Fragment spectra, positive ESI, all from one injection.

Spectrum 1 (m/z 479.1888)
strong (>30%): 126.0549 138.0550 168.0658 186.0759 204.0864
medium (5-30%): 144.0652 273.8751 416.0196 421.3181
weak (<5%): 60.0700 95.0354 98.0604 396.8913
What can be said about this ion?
[M+H-H2O]+ of C19H32N2O13; probably (NAG)(NAM)-None, CC(=O)NC1C(OC2C(CO)OC(O)C(NC(C)=O)C2OC(C)C(=O)O)OC(CO)C(O)C1O or a near isomer. Class: Organooxygen compounds. Retention 0.5 min.
Peak assignments: 204.0864 C8H14NO5+; 186.0759 C8H12NO4+; 168.0658 C8H10NO3+; 144.0652 C6H10NO3+; 138.0550 C7H8NO2+; 126.0549 C6H8NO2+; 98.0604 C5H8NO+
Structure candidates, most likely first: 0.48 (NAG)(NAM)-None, CC(=O)NC1C(OC2C(CO)OC(O)C(NC(C)=O)C2OC(C)C(=O)O)OC(CO)C(O)C1O as [M+H-H2O]+; 0.07 (NAG)(anNAM)-None, CC(=O)NC1C(OC2C3COC(O3)C(NC(C)=O)C2OC(C)C(=O)O)OC(CO)C(O)C1O as [M+H]+; 0.07 beta-MurNAc-(1->4)-GlcpNAc, CC(=O)NC1C(O)OC(CO)C(OC2OC(CO)C(O)C(OC(C)C(=O)O)C2NC(C)=O)C1O as [M+H-H2O]+; 0.03 CC(=O)NC1C(OC(=O)C(C)OC2C(O)C(CO)OC(O)C2NC(C)=O)OC(CO)C(O)C1O as [M+H-H2O]+; 0.35 something else

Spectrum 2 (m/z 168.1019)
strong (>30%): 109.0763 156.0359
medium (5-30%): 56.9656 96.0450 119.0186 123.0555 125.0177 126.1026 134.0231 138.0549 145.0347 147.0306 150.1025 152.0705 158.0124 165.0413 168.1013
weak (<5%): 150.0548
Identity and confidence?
Ion formula probably C9H14NO2+. May be an in-source fragment. Much of the strong signal is not assigned to this ion. Retention 0.3 min.

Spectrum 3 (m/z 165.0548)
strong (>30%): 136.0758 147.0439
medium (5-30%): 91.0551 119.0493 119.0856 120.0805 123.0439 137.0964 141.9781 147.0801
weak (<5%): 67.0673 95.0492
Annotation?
Losses from the precursor: H2O to 147.0439, CH2O2 to 119.0493. Small ions: 123.0439 C7H7O2+. Retention 2.6 min.

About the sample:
Sample origin: Rattus norvegicus
MS platform: Q Exactive
Sample: latitude and longitude as deposited: 42.06 N, 87.67 W; sleep: sleep deprivation; treatment: prebiotic diet (GOS and polydextrose); method: C18 reverse phase, positive mode, Q Exactive; time: time point 4; strain: Sprague Dawley; material: feces; extract: methanol-water methanol-water (1:1)
Study: ONR Primary - Stool and Plasma
